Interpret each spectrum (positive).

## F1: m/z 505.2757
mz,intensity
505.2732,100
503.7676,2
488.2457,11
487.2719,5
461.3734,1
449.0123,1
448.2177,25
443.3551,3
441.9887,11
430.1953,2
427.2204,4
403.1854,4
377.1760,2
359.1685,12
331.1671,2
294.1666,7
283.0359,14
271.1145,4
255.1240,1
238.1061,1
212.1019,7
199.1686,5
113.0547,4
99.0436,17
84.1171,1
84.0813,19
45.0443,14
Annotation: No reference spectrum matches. Tentative formulas, best first: C23H41N2O10+ (score 0.11, explains 71%). Low-mass fragments fit 84.0813 C5H10N+. Commonly read as 84.0813 (lysine or pipecolate immonium), though other structures fit.

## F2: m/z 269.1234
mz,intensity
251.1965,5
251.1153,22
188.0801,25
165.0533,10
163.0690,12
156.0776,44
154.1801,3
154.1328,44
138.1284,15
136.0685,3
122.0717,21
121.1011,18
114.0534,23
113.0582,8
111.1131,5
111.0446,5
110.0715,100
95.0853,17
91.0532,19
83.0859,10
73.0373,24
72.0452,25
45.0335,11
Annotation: [M+H]+ of C11H16N4O4; best candidate, uncertain: N-Acetyl-L-carnosine, CC(=O)NCCC(=O)NC(Cc1cnc[nH]1)C(=O)O. Confidence 0.52.
Possible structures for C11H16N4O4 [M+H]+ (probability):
- 52% N-Acetyl-L-carnosine, CC(=O)NCCC(=O)NC(Cc1cnc[nH]1)C(=O)O
- 3% NCC(=O)CCC(=O)NC(Cc1cnc[nH]1)C(=O)O (in silico)
- 45% none of these
Assigned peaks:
- m/z 251.1153 C11H15N4O3+
- m/z 188.0801 C10H10N3O+
- m/z 156.0776 C6H10N3O2+
- m/z 154.1328 C8H16N3+
- m/z 138.1284 C9H16N+
- m/z 122.0717 C6H8N3+
- m/z 121.1011 C9H13+
- m/z 111.0446 C6H7O2+
- m/z 110.0715 C5H8N3+
- m/z 95.0853 C7H11+
- m/z 91.0532 C7H7+
- m/z 83.0859 C6H11+
- m/z 72.0452 C3H6NO+
- m/z 45.0335 C2H5O+

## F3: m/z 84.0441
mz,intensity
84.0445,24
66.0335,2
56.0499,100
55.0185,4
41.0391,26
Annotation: Ion C4H6NO+, likely [M+H]+ of C4H5NO; structure open. Confidence 0.78.
Possible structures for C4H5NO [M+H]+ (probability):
- 7% 1H-pyrrol-2-ol, Oc1ccc[nH]1
- 5% 3-methylideneazetidin-2-one, C=C1CNC1=O
- 4% allyl isocyanate, C=CCN=C=O
- 84% none of these
Assigned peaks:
- m/z 84.0445 C4H6NO+ precursor
- m/z 56.0499 C3H6N+
- m/z 55.0185 C3H3O+
- m/z 41.0391 C3H5+

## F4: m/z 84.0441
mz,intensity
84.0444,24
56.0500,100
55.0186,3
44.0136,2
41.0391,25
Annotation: Ion C4H6NO+, likely [M+H]+ of C4H5NO; structure open. Confidence 0.78.
Possible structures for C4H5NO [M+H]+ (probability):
- 7% 1H-pyrrol-2-ol, Oc1ccc[nH]1
- 5% 3-methylideneazetidin-2-one, C=C1CNC1=O
- 4% allyl isocyanate, C=CCN=C=O
- 84% none of these
Assigned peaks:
- m/z 84.0444 C4H6NO+ precursor
- m/z 56.0500 C3H6N+
- m/z 41.0391 C3H5+

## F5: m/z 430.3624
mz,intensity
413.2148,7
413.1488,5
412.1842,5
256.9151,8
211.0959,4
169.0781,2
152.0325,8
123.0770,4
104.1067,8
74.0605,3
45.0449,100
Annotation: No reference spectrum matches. Tentative formulas, best first: C23H48N3O4+ (score 0.35, explains 65%). Low-mass fragments fit 104.1067 C5H14NO+.

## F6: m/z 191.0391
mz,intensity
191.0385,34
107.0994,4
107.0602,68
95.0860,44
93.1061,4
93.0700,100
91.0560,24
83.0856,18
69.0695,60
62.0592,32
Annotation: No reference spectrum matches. No formula scored well. Low-mass fragments fit 95.0860 C7H11+, 93.0700 C7H9+, 83.0856 C6H11+.

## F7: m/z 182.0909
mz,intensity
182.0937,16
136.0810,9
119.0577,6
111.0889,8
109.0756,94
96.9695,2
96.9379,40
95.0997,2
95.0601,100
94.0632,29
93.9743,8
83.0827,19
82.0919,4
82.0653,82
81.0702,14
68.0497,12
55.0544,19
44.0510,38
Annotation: Ion C8H12N3O2+, likely [M+H]+ of C8H11N3O2; structure open. Likely class: Carboxylic acids and derivatives. A better scan would help confirm this. Confidence 0.93.
Possible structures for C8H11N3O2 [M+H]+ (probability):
- 32% CC1NC(C(=O)O)Cc2[nH]cnc21
- 9% CC1(C(=O)O)Cc2nc[nH]c2CN1
- 3% CC1(C(=O)O)NCCc2[nH]cnc21
- 3% Cn1cnc2c1CC(C(=O)O)NC2
- 53% none of these
Assigned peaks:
- m/z 182.0937 C8H12N3O2+ precursor
- m/z 109.0756 C6H9N2+
- m/z 95.0601 C5H7N2+
- m/z 82.0653 C5H8N+
- m/z 81.0702 C6H9+
- m/z 68.0497 C4H6N+
- m/z 55.0544 C4H7+
- m/z 44.0510 C2H6N+

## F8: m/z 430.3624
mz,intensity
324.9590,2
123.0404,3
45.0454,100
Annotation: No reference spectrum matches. Tentative formulas, best first: C23H48N3O4+ (score 0.18, explains 67%).

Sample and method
Organism: Homo sapiens
Instrument: 6545 Q-TOF LC/MS
Title: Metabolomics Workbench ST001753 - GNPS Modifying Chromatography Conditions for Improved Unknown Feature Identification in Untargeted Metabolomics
Tags: GNPS
